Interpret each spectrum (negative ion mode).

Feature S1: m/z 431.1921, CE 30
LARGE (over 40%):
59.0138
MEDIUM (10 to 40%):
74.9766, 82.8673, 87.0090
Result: Ion formula probably C20H31O10-. The spectrum may be mixed. Retention time: 386 s.
Annotated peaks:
- 59.0138 C2H3O2-
- 87.0090 C3H3O3-

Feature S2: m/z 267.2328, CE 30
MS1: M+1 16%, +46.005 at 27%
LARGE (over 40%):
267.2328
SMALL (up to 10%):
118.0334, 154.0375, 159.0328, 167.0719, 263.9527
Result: Ion formula C17H31O2-; adduct and structure open. This scan alone may not settle the call. Retention time: 381 s.

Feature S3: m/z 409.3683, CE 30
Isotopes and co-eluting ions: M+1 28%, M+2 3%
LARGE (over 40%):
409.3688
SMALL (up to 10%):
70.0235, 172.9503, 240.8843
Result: Ion formula probably C26H49O3-. This scan alone may not settle the call. Retention time: 384 s.

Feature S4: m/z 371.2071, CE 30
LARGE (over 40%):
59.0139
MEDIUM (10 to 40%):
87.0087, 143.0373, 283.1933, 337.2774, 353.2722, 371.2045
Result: Ion formula C19H31O7-; adduct and structure open. This scan alone may not settle the call. The spectrum may be mixed. Retention time: 383 s.
Annotated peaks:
- 59.0139 C2H3O2-
- 87.0087 C3H3O3-
- 371.2045 C19H31O7- precursor

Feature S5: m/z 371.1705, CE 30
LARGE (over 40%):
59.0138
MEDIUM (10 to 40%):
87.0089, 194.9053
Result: Ion formula probably C18H27O8-. The spectrum may be mixed. Retention time: 382 s.
Annotated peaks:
- 59.0138 C2H3O2-
- 87.0089 C3H3O3-

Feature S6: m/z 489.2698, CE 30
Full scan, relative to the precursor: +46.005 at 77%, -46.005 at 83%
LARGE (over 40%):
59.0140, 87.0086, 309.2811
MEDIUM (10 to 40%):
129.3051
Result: Ion formula probably C24H41O10-. Another ion of the same compound would help confirm this. Retention time: 380 s.
Annotated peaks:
- 59.0140 C2H3O2-
- 87.0086 C3H3O3-

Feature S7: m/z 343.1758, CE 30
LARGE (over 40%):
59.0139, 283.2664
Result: Ion formula C17H27O7-; adduct and structure open. This scan alone may not settle the call. The spectrum may be mixed. Retention time: 384 s.
Annotated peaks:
- 59.0139 C2H3O2-

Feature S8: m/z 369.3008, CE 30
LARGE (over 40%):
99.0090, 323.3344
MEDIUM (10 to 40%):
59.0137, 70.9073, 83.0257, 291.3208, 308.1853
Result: Ion formula probably C22H41O4-. This scan alone may not settle the call. The spectrum may be mixed. Retention time: 384 s.

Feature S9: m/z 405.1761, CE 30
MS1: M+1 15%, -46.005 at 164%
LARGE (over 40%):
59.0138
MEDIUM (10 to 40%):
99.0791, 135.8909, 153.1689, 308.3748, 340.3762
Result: Ion formula probably C18H29O10-. Retention time: 383 s.
Annotated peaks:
- 59.0138 C2H3O2-

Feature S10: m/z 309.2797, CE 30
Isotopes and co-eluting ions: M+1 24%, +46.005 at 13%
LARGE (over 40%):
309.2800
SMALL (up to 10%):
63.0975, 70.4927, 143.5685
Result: Ion formula probably C20H37O2-. This scan alone may not settle the call. Retention time: 387 s.

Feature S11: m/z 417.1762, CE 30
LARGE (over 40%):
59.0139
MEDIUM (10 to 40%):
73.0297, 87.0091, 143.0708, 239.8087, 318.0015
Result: No confident formula. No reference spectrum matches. The spectrum may be mixed. Retention time: 380 s.

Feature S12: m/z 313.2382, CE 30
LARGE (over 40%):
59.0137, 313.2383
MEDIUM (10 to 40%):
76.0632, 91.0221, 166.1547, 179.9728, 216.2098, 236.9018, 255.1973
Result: Ion formula probably C18H33O4-. The spectrum may be mixed. Retention time: 384 s.
Annotated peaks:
- 59.0137 C2H3O2-
- 255.1973 C15H27O3- loss of C3H6O
- 313.2383 C18H33O4- precursor

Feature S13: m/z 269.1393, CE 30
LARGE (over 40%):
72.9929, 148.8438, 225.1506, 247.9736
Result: Ion formula probably C14H21O5-. The spectrum may be mixed. Retention time: 383 s.

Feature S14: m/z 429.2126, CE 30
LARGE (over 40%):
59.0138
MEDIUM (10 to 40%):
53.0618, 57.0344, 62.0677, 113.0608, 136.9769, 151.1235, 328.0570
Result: Ion formula C21H33O9-; adduct and structure open. This scan alone may not settle the call. The spectrum may be mixed. Retention time: 383 s.
Annotated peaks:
- 57.0344 C3H5O-
- 59.0138 C2H3O2-
- 113.0608 C6H9O2-

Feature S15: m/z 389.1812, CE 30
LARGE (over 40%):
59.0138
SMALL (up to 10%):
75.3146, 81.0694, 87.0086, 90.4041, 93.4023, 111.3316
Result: Ion formula C18H29O9-; adduct and structure open. The spectrum may be mixed. Retention time: 382 s.
Annotated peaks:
- 59.0138 C2H3O2-
- 87.0086 C3H3O3-

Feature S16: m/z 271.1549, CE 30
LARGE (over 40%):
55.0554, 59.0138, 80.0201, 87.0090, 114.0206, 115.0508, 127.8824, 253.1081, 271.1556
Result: Ion formula probably C14H23O5-. This scan alone may not settle the call. The spectrum may be mixed. Retention time: 383 s.

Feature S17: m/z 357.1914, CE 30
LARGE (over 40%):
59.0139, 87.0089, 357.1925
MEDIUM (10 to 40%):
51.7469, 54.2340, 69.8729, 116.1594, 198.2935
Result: Ion formula C18H29O7-; adduct and structure open. The spectrum may be mixed. Retention time: 381 s.
Annotated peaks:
- 59.0139 C2H3O2-
- 87.0089 C3H3O3-
- 357.1925 C18H29O7- precursor

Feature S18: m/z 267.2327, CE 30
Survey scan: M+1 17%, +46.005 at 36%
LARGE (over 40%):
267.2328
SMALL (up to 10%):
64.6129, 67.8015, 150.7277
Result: Ion formula C17H31O2-; adduct and structure open. This scan alone may not settle the call. Retention time: 387 s.

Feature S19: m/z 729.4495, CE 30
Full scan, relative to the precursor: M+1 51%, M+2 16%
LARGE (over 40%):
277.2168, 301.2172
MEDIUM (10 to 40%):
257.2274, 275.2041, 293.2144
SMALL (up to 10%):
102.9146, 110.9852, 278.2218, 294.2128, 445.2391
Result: Likely formula C42H67O8P ([M-H]-, ion C42H66O8P-). Retention time: 383 s.
Possible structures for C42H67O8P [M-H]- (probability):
- CCC=CCC=CCC=CCC=CCC=CCCCC(=O)OC(COC(=O)CCCCCCCC=CCC=CCC=CCC)COP(=O)(O)OC 0.30
- CCC=CCC=CCC=CCC=CCC=CCCCC(=O)OCC(COP(=O)(O)OC)OC(=O)CCCCCCCC=CCC=CCC=CCC (in silico) 0.06
- none of these 0.64
Annotated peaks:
- 110.9852 CH4O4P-
- 257.2274 C19H29-
- 277.2168 C18H29O2-
- 301.2172 C20H29O2-

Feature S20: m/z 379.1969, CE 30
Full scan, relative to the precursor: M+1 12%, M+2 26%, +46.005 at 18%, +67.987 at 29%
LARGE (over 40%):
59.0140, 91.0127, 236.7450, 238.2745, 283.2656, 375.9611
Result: Ion formula probably C17H31O9-. This scan alone may not settle the call. Much of the strong signal is not assigned to this ion. Retention time: 385 s.

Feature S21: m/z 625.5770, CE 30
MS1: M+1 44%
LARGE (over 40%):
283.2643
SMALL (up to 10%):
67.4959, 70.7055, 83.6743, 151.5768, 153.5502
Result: Ion formula probably C39H77O5-. This scan alone may not settle the call. Retention time: 381 s.
Annotated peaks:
- 283.2643 C18H35O2-

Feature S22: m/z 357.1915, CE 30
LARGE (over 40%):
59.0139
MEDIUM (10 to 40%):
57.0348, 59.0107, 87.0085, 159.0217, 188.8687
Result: Ion formula probably C18H29O7-. The spectrum may be mixed. Retention time: 387 s.
Annotated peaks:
- 57.0348 C3H5O-
- 59.0139 C2H3O2-
- 87.0085 C3H3O3-

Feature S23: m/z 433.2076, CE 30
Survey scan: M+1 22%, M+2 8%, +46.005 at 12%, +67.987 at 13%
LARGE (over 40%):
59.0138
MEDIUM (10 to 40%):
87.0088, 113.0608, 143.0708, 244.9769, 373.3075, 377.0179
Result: Ion formula C20H33O10-; adduct and structure open. This scan alone may not settle the call. Retention time: 382 s.
Annotated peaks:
- 59.0138 C2H3O2-
- 87.0088 C3H3O3-
- 113.0608 C6H9O2-
- 143.0708 C7H11O3-

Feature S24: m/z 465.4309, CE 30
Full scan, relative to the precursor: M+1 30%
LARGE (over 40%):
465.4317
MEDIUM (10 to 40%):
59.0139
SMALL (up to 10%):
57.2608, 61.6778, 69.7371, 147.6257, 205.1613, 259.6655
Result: Ion formula probably C30H57O3-. This scan alone may not settle the call. Retention time: 381 s.

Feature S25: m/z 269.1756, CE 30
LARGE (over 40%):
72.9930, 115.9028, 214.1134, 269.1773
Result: Ion formula C15H25O4-; adduct and structure open. The spectrum may be mixed. Retention time: 384 s.

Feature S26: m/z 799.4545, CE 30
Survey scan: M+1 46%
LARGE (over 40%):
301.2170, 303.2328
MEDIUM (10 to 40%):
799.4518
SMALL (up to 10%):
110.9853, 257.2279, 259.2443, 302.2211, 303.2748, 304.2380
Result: Likely formula C45H69O10P ([M-H]-, ion C45H68O10P-). Likely class: Glycerophospholipids. Retention time: 385 s.
Annotated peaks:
- 110.9853 CH4O4P-
- 257.2279 C19H29-
- 301.2170 C20H29O2-
- 303.2328 C20H31O2-
- 799.4518 C45H68O10P- precursor

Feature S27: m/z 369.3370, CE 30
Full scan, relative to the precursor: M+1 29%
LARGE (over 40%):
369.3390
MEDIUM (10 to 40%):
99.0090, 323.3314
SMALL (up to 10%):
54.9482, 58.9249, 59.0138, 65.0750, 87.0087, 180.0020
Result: Ion formula C23H45O3-; adduct and structure open. Retention time: 383 s.

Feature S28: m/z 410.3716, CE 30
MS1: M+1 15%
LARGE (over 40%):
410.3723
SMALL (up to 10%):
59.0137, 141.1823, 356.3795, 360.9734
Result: Ion formula probably C26H49O3-. The selected precursor is its M+1 isotope peak. Retention time: 385 s.

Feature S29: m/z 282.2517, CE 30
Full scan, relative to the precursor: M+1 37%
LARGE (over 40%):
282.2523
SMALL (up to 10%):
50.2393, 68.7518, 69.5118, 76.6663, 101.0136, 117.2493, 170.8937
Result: Ion formula probably C18H33O2-. The selected precursor is its M+1 isotope peak. Retention time: 387 s.

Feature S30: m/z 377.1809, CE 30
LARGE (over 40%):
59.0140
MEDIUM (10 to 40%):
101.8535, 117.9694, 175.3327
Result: Ion formula probably C17H29O9-. Much of the strong signal is not assigned to this ion. The spectrum may be mixed. Retention time: 382 s.

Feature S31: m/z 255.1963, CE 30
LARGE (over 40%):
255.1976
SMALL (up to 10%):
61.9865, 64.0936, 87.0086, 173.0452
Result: Ion formula probably C15H27O3-. The spectrum may be mixed. Retention time: 382 s.

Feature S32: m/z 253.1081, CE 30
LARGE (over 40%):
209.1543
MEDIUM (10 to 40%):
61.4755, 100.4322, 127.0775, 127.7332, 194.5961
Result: Ion formula probably C13H17O5-. Another ion of the same compound would help confirm this. The spectrum may be mixed. Retention time: 386 s.

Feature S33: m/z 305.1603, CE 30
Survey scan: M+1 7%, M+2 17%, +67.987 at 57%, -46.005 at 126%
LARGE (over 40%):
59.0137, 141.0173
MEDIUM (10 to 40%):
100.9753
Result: Ion formula probably C14H25O7-. This scan alone may not settle the call. Retention time: 387 s.
Annotated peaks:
- 59.0137 C2H3O2-

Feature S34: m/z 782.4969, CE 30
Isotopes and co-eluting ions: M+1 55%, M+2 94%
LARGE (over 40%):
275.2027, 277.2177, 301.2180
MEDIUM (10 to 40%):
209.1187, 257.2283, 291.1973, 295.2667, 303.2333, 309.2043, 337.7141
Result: Likely formula C41H72NO8P ([M+HCOO]-, ion C42H73NO10P-). Retention time: 381 s.
Annotated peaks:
- 209.1187 C12H17O3-
- 257.2283 C19H29-
- 277.2177 C18H29O2-
- 291.1973 C18H27O3-
- 301.2180 C20H29O2-
- 303.2333 C20H31O2-

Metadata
Organism: Caenorhabditis elegans
Instrument: Thermo Orbitrap ID-X Tribrid
Preparation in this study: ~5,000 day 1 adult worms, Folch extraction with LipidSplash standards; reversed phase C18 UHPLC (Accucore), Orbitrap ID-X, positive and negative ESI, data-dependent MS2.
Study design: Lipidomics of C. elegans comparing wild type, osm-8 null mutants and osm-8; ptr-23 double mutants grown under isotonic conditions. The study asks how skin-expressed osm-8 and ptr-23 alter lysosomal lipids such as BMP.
Time: day 1 adult
Medium: NGM plates with OP50, 51 mM NaCl
Genotype: wild type
Method: negative mode lipidomics, C18
Material: whole worms (day 1 adults)
Title: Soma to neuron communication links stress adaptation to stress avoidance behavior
